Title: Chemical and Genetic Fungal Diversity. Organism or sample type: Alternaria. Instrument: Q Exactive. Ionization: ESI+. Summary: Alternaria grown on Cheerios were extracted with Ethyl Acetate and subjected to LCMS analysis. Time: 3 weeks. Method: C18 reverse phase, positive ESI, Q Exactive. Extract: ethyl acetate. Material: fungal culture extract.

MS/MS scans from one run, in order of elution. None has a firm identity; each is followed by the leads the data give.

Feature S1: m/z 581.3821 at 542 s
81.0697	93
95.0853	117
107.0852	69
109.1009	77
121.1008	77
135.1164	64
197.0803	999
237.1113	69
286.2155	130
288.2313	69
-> Small ions: 135.1164 C10H15+, 109.1009 C8H13+, 107.0852 C8H11+, 95.0853 C7H11+, 81.0697 C6H9+.

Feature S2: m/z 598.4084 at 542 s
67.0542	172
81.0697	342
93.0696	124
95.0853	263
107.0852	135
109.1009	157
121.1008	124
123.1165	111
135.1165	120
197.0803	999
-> Ion C36H56NO6+, likely [M+NH4]+ of C36H52O6; structure open.
Annotated peaks: 197.0803 C10H13O4+; 135.1165 C10H15+; 123.1165 C9H15+; 109.1009 C8H13+; 107.0852 C8H11+; 95.0853 C7H11+; 93.0696 C7H9+; 81.0697 C6H9+; 67.0542 C5H7+

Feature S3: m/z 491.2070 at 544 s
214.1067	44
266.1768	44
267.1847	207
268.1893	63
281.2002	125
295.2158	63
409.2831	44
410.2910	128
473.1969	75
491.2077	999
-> Neutral losses: H2O to 473.1969.

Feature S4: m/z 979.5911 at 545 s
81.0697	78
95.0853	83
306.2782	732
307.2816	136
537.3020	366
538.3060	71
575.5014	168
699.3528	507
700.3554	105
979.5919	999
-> Small ions: 95.0853 C7H11+, 81.0697 C6H9+.

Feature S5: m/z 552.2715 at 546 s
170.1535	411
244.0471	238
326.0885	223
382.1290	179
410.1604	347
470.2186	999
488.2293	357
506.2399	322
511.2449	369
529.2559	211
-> Small ions: 170.1535 C10H20NO+.

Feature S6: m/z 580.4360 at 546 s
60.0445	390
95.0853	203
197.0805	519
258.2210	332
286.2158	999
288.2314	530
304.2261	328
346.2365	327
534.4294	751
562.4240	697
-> Ion formula probably C37H58NO4+.
Annotated peaks: 562.4240 C37H56NO3+ (loss of H2O); 534.4294 C36H56NO2+ (loss of CH2O2); 346.2365 C21H32NO3+; 304.2261 C19H30NO2+; 288.2314 C19H30NO+; 286.2158 C19H28NO+; 258.2210 C18H28N+; 197.0805 C10H13O4+; 95.0853 C7H11+; 60.0445 C2H6NO+

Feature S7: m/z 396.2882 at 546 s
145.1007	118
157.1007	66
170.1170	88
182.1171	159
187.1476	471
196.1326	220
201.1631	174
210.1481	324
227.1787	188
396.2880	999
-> Ranked ion formulas (unconfirmed): C26H38NO2+, score 0.88. Assuming C26H38NO2+: peaks explained: 227.1787 C17H23+, 210.1481 C12H20NO2+, 201.1631 C15H21+, 196.1326 C11H18NO2+, 187.1476 C14H19+, 182.1171 C10H16NO2+, 170.1170 C9H16NO2+, 157.1007 C12H13+, 145.1007 C11H13+.

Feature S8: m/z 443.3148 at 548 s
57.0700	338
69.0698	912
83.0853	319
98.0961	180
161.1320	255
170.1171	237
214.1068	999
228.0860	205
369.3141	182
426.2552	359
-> Ion formula probably C28H43O4+.
Annotated peaks: 369.3141 C26H41O+ (loss of C2H2O3); 161.1320 C12H17+; 83.0853 C6H11+; 69.0698 C5H9+; 57.0700 C4H9+

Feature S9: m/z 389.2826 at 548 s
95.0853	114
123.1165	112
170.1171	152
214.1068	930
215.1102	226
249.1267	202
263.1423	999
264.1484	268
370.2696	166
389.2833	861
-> Ion formula probably C28H37O+. This ion alone may not settle the call.

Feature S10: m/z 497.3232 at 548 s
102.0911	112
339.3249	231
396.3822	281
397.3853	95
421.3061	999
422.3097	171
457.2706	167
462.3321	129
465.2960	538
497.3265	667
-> Neutral losses: CH4O to 465.2960. Small ions: 102.0911 C5H12NO+.

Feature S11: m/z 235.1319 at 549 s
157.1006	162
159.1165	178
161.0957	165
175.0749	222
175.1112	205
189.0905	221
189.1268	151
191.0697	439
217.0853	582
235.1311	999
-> Composition C14H19O3+; not identified further.
Ranked candidates for C14H18O3 [M+H]+: Phomenin B, CC=C(C)C=C(C)c1cc(OC)c(C)c(=O)o1: 0.11; CC=C(C)C=C(C)c1oc(=O)cc(OC)c1C: 0.07; not listed: 0.82
Annotated peaks: 235.1311 C14H19O3+ (precursor); 191.0697 C11H11O3+ (loss of C3H8); 189.1268 C13H17O+ (loss of CH2O2); 189.0905 C12H13O2+ (loss of C2H6O); 175.1112 C12H15O+ (loss of C2H4O2); 175.0749 C11H11O2+ (loss of C3H8O); 161.0957 C11H13O+ (loss of C3H6O2); 159.1165 C12H15+ (loss of C2H4O3); 157.1006 C12H13+ (loss of C2H6O3)

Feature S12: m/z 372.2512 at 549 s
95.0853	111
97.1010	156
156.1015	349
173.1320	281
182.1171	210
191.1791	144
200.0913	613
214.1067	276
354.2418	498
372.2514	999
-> Neutral losses: H2O to 354.2418. Small ions: 173.1320 C13H17+, 156.1015 C8H14NO2+, 97.1010 C7H13+, 95.0853 C7H11+.

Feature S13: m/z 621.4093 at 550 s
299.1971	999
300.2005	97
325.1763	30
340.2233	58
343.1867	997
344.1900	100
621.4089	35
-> Ion C37H58NaO6+, likely [M+Na]+ of C37H58O6; structure open. This ion alone may not settle the call.
Annotated peaks: 621.4089 C37H58NaO6+ (precursor); 343.1867 C19H28NaO4+; 299.1971 C18H28NaO2+

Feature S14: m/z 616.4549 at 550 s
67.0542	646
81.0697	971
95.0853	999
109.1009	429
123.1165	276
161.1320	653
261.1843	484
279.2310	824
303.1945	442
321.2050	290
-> Ion C37H62NO6+, likely [M+NH4]+ of C37H58O6; structure open.
Annotated peaks: 321.2050 C19H29O4+; 303.1945 C19H27O3+; 279.2310 C18H31O2+; 261.1843 C17H25O2+; 161.1320 C12H17+; 123.1165 C9H15+; 109.1009 C8H13+; 95.0853 C7H11+; 81.0697 C6H9+; 67.0542 C5H7+

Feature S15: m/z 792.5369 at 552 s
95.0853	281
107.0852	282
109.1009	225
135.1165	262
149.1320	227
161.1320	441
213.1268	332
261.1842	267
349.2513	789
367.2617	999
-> Small ions: 161.1320 C12H17+, 149.1320 C11H17+, 135.1165 C10H15+, 109.1009 C8H13+, 107.0852 C8H11+, 95.0853 C7H11+.

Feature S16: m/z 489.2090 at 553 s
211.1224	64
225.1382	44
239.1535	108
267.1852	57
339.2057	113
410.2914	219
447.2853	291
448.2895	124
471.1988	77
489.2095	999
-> Ion formula probably C26H38BrN2O2+.
Annotated peaks: 489.2095 C26H38BrN2O2+ (precursor); 471.1988 C26H36BrN2O+ (loss of H2O); 410.2914 C26H38N2O2+•; 339.2057 C21H27N2O2+; 267.1852 C18H23N2+; 239.1535 C16H19N2+; 225.1382 C15H17N2+; 211.1224 C14H15N2+

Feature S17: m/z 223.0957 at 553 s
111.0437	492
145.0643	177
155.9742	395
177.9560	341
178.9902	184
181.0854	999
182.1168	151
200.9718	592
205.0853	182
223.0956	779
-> Ion C12H15O4+, likely [M+H]+ of C12H14O4; structure open.
Annotated peaks: 223.0956 C12H15O4+ (precursor); 205.0853 C12H13O3+ (loss of H2O); 181.0854 C10H13O3+ (loss of C2H2O); 145.0643 C10H9O+ (loss of C2H6O3); 111.0437 C6H7O2+

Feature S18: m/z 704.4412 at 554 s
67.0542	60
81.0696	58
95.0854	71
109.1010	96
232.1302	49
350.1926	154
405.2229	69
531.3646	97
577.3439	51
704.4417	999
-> Ion C36H63N3NaO9+, likely [M+Na]+ of C36H63N3O9; structure open. This scan alone may not settle the call.
Annotated peaks: 704.4417 C36H63N3NaO9+ (precursor); 577.3439 C29H50N2NaO8+; 350.1926 C17H29NNaO5+; 232.1302 C12H19NNaO2+; 109.1010 C8H13+; 95.0854 C7H11+; 81.0696 C6H9+; 67.0542 C5H7+

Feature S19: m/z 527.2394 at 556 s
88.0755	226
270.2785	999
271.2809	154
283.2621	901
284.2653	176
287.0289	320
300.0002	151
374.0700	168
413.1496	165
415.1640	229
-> Small ions: 88.0755 C4H10NO+.

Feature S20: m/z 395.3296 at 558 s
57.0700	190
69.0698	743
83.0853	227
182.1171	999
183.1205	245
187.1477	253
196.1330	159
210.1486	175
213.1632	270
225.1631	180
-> Composition C28H43O+; not identified further.
Ranked candidates for C28H42O [M+H]+: CC(C)C(C)C=CC(C)C1CC=C2C3=C(CCC21C)C1(C)CCC(O)CC1=CC3: 0.31; not listed: 0.69
Annotated peaks: 225.1631 C17H21+; 213.1632 C16H21+; 187.1477 C14H19+; 83.0853 C6H11+; 69.0698 C5H9+; 57.0700 C4H9+

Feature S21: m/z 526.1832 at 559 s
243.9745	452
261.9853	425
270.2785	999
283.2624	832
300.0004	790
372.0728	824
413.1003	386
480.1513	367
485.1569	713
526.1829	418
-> Unassigned.

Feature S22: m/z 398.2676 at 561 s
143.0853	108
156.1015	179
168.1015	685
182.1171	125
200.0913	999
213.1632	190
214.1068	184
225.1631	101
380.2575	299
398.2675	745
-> Ion formula probably C25H36NO3+.
Ranked candidates: CC1CC(C)C2C(C=CC(C3(C)OC3C)C2C(=O)C2=C(O)C(C(C)C)N(C)C2=O)C1 as [M+H-H2O]+: 0.14; CC=C(C)C1C(C)=CC2C=CCC(C)C2C1C(O)=C1C(=O)C(C(C)C)N(C)C1=O as [M+H]+ (in silico): 0.04; not listed: 0.82
Annotated peaks: 398.2675 C25H36NO3+ (precursor); 380.2575 C25H34NO2+ (loss of H2O); 225.1631 C17H21+; 213.1632 C16H21+; 182.1171 C10H16NO2+; 168.1015 C9H14NO2+; 156.1015 C8H14NO2+; 143.0853 C11H11+

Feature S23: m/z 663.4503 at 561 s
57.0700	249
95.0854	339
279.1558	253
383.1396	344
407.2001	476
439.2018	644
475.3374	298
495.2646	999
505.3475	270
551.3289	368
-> Composition C42H64O4P+; not identified further. This scan alone may not settle the call.
Ranked candidates for C42H63O4P [M+H]+: Tris(2,4-di-tert-butylphenyl)phosphate, CC(C)(C)c1ccc(OP(=O)(Oc2ccc(C(C)(C)C)cc2C(C)(C)C)Oc2ccc(C(C)(C)C)cc2C(C)(C)C)c(C(C)(C)C)c1: 0.16; tris(2,6-ditert-butylphenyl) phosphate, CC(C)(C)c1cccc(C(C)(C)C)c1OP(=O)(Oc1c(C(C)(C)C)cccc1C(C)(C)C)Oc1c(C(C)(C)C)cccc1C(C)(C)C: 0.06; tris(2,5-ditert-butylphenyl) phosphate, CC(C)(C)c1ccc(C(C)(C)C)c(OP(=O)(Oc2cc(C(C)(C)C)ccc2C(C)(C)C)Oc2cc(C(C)(C)C)ccc2C(C)(C)C)c1: 0.03; CC(C)(C)c1cc(OP(=O)(Oc2ccc(C(C)(C)C)cc2C(C)(C)C)Oc2ccc(C(C)(C)C)cc2C(C)(C)C)cc(C(C)(C)C)c1: 0.03; not listed: 0.72
Annotated peaks: 551.3289 C34H48O4P+; 495.2646 C30H40O4P+; 439.2018 C26H32O4P+; 383.1396 C22H24O4P+; 95.0854 C7H11+; 57.0700 C4H9+

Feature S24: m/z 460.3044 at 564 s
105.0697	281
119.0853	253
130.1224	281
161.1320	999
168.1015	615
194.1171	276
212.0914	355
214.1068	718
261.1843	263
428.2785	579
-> Ion C27H42NO5+, likely [M+H]+ of C27H41NO5; structure open.
Annotated peaks: 428.2785 C26H38NO4+ (loss of CH4O); 261.1843 C17H25O2+; 214.1068 C10H16NO4+; 212.0914 C10H14NO4+; 194.1171 C11H16NO2+; 168.1015 C9H14NO2+; 161.1320 C12H17+; 130.1224 C7H16NO+; 119.0853 C9H11+; 105.0697 C8H9+

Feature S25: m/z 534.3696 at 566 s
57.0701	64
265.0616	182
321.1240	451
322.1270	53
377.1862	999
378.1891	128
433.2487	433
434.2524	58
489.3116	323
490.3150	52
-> Neutral losses: C2H7N to 489.3116. Small ions: 57.0701 C4H9+. Ranked ion formulas (unconfirmed): C31H53NO4P+, score 0.19.

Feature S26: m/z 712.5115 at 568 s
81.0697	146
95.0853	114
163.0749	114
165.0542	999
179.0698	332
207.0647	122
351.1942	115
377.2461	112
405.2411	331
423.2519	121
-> Ranked ion formulas (unconfirmed): C43H70NO7+, score 0.55. If right, neutral C43H69NO7, [M+H]+. Assuming C43H70NO7+: peaks explained: 423.2519 C27H35O4+, 377.2461 C26H33O2+, 351.1942 C23H27O3+, 207.0647 C11H11O4+, 179.0698 C10H11O3+, 165.0542 C9H9O3+, 163.0749 C10H11O2+, 95.0853 C7H11+, 81.0697 C6H9+.

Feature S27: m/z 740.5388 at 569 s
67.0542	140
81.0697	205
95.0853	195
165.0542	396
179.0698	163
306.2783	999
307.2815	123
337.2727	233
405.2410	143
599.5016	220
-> Small ions: 95.0853 C7H11+, 81.0697 C6H9+, 67.0542 C5H7+.

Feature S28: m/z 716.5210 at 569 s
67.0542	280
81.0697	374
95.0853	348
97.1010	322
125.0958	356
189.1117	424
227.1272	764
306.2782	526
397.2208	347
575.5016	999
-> Ion C39H75NO8P+, likely [M+H]+ of C39H74NO8P; structure open. This scan alone may not settle the call.
Annotated peaks: 575.5016 C37H67O4+; 306.2782 C20H36NO+; 227.1272 C12H19O4+; 189.1117 C9H17O4+; 125.0958 C8H13O+; 97.1010 C7H13+; 95.0853 C7H11+; 81.0697 C6H9+; 67.0542 C5H7+

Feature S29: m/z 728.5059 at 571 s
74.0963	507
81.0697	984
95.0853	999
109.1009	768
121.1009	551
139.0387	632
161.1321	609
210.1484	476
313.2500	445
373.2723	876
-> Small ions: 161.1321 C12H17+, 139.0387 C7H7O3+, 109.1009 C8H13+, 95.0853 C7H11+, 81.0697 C6H9+, 74.0963 C4H12N+. Ranked ion formulas (unconfirmed): C43H70NO8+, score 0.18.

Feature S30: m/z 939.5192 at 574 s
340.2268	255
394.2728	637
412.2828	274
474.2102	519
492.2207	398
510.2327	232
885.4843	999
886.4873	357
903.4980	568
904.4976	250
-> Neutral losses: 2 H2O to 903.4980.

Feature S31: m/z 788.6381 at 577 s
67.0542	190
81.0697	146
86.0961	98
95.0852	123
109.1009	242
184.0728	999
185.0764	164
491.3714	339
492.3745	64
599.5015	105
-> Small ions: 109.1009 C8H13+, 95.0852 C7H11+, 86.0961 C5H12N+, 81.0697 C6H9+, 67.0542 C5H7+.

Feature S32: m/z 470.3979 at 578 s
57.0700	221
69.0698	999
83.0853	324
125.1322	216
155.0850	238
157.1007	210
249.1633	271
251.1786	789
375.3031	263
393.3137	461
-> Ion formula probably C31H52NO2+.
Annotated peaks: 393.3137 C28H41O+ (loss of C3H11NO); 375.3031 C28H39+ (loss of C3H13NO2); 251.1786 C19H23+; 249.1633 C19H21+; 157.1007 C12H13+; 155.0850 C12H11+; 125.1322 C9H17+; 83.0853 C6H11+; 69.0698 C5H9+; 57.0700 C4H9+

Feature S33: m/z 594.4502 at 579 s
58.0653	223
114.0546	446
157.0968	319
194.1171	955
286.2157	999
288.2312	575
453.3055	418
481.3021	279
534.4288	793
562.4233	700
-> Ion formula probably C38H60NO4+.
Annotated peaks: 562.4233 C37H56NO3+ (loss of CH4O); 534.4288 C36H56NO2+ (loss of C2H4O2); 288.2312 C19H30NO+; 286.2157 C19H28NO+; 194.1171 C11H16NO2+; 114.0546 C5H8NO2+; 58.0653 C3H8N+

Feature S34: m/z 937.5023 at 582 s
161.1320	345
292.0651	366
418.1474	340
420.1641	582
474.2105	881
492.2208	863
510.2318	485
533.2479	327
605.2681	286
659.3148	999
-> Small ions: 161.1320 C12H17+.
